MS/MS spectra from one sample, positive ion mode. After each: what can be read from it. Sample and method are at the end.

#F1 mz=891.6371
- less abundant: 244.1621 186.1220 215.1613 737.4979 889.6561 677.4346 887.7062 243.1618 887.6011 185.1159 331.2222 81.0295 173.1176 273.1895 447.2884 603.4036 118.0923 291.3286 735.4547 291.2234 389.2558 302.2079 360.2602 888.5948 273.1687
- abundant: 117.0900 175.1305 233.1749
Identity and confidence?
Low-mass fragments fit 173.1176 C9H17O3+. Observed at 9.3 min.

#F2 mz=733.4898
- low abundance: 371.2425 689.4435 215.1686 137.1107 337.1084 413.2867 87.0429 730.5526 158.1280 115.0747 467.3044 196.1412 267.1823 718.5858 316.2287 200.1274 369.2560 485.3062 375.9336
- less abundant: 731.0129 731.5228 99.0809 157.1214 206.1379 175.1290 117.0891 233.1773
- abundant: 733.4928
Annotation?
Low-mass fragments fit 158.1280 C7H16N3O+, 99.0809 C6H11O+. Observed at 9.1 min.

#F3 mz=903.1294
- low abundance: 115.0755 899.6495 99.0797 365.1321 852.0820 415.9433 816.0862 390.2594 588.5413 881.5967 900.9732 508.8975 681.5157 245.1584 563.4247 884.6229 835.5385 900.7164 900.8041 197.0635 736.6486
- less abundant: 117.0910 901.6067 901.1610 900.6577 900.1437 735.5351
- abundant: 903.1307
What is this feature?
Low-mass fragments fit 117.0910 C6H13O2+, 115.0755 C6H11O2+. Observed at 9.3 min.

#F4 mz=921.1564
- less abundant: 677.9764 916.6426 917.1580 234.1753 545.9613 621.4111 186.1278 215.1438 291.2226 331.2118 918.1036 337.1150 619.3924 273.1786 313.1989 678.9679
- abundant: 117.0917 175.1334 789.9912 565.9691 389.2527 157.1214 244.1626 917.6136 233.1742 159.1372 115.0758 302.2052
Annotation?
Low-mass fragments fit 117.0917 C6H13O2+, 115.0758 C6H11O2+. Observed at 9.5 min.

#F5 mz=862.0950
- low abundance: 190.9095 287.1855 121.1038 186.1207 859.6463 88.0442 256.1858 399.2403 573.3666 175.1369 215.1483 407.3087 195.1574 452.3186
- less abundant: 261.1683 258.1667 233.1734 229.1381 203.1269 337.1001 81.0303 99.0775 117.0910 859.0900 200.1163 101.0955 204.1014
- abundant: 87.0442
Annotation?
Low-mass fragments fit 117.0910 C6H13O2+, 87.0442 C4H7O2+. Observed at 9.4 min.

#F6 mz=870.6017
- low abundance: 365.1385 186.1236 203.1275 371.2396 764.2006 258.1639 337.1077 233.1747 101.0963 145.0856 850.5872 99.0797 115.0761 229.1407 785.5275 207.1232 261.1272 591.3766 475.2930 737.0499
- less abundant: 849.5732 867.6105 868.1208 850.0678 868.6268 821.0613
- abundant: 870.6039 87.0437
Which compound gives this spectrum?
Low-mass fragments fit 115.0761 C6H11O2+, 101.0963 C6H13O+, 87.0437 C4H7O2+. Observed at 9.4 min.

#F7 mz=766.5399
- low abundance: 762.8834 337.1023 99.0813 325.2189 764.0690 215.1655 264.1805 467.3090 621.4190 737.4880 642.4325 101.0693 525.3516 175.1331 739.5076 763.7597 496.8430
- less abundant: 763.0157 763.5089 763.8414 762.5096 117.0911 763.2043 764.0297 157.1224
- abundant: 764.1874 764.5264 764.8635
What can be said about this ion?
Tentative composition C43H77NO8P+. This scan alone may not settle the call. Some main peaks are unassigned, so the spectrum may be mixed. Observed at 9.3 min.

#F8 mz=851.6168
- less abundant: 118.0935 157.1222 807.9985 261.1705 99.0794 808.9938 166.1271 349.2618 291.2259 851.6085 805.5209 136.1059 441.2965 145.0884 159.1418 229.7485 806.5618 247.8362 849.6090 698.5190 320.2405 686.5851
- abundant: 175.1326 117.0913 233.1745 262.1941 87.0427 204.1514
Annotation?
Low-mass fragments fit 157.1222 C9H17O2+, 117.0913 C6H13O2+. Observed at 9.2 min.

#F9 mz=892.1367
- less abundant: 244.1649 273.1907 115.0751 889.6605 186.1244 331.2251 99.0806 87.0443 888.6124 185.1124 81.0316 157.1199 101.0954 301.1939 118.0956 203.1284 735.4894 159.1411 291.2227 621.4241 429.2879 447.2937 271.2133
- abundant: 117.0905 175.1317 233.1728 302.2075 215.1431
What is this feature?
Low-mass fragments fit 99.0806 C6H11O+, 87.0443 C4H7O2+. Observed at 9.3 min.

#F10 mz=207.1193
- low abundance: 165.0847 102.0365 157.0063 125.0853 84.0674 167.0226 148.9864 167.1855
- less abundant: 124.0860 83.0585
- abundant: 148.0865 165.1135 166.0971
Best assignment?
Low-mass fragments fit 124.0860 C6H10N3+. Observed at 9.5 min.

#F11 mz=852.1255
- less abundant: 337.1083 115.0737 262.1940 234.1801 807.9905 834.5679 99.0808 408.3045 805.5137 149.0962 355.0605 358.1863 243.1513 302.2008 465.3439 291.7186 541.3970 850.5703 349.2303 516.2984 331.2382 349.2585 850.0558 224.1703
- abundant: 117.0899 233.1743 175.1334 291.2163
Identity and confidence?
Low-mass fragments fit 149.0962 C10H13O+, 99.0808 C6H11O+. Observed at 9.1 min.

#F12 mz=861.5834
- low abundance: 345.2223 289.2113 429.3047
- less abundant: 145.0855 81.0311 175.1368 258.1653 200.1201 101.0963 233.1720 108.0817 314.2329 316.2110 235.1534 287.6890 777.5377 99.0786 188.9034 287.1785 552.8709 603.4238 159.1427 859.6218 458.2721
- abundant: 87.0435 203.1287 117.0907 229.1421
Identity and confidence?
Low-mass fragments fit 101.0963 C6H13O+, 87.0435 C4H7O2+. Observed at 9.4 min.

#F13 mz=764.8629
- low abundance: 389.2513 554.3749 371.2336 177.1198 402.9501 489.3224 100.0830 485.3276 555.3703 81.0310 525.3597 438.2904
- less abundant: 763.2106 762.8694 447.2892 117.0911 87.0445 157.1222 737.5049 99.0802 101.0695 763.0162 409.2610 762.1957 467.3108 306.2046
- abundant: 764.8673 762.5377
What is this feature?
Low-mass fragments fit 157.1222 C9H17O2+, 117.0911 C6H13O2+, 87.0445 C4H7O2+. Observed at 9.2 min.

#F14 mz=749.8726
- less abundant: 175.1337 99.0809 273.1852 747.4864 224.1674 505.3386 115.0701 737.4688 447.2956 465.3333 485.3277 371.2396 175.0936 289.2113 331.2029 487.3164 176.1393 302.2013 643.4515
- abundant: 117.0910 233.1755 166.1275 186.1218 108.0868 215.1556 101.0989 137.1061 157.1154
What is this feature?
Low-mass fragments fit 117.0910 C6H13O2+, 99.0809 C6H11O+. Observed at 9.2 min.

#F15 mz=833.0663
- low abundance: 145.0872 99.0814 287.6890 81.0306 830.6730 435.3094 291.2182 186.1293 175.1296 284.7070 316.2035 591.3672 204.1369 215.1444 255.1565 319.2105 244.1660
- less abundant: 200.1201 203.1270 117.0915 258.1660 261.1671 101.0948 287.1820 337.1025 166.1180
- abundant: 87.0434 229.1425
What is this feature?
Low-mass fragments fit 117.0915 C6H13O2+, 87.0434 C4H7O2+. Observed at 9.2 min.

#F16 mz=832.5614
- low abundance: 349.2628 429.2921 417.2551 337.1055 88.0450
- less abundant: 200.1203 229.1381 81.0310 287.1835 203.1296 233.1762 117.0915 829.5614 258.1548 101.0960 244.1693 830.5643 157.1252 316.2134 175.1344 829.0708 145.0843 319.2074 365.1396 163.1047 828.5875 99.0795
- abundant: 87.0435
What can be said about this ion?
Low-mass fragments fit 117.0915 C6H13O2+, 87.0435 C4H7O2+. Observed at 9.2 min.

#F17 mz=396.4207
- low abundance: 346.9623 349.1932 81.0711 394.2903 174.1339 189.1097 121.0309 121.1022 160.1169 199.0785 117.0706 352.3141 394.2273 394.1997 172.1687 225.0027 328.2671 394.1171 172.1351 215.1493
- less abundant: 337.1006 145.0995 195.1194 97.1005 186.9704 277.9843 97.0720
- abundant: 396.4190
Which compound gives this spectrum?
Tentative composition C26H54NO+. This scan alone may not settle the call. Observed at 9.4 min.

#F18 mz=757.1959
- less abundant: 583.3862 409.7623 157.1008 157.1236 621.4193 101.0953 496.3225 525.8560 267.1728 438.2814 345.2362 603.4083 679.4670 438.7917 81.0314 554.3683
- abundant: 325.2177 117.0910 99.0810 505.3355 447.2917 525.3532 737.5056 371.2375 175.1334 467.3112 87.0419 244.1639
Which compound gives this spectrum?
Low-mass fragments fit 157.1008 C12H13+, 117.0910 C6H13O2+, 99.0810 C6H11O+. Observed at 9.4 min.

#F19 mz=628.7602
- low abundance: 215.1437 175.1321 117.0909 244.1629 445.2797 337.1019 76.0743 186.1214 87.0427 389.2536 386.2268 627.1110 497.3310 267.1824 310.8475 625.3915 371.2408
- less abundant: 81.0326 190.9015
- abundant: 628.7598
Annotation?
Likely inorganic or metal-containing ion. This scan alone may not settle the call. (p = 0.78). Observed at 9.5 min.

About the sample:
Source: Homo sapiens
Mass spectrometer: maXis
Sample: material: feces
Project: Danone fermentation study
Repository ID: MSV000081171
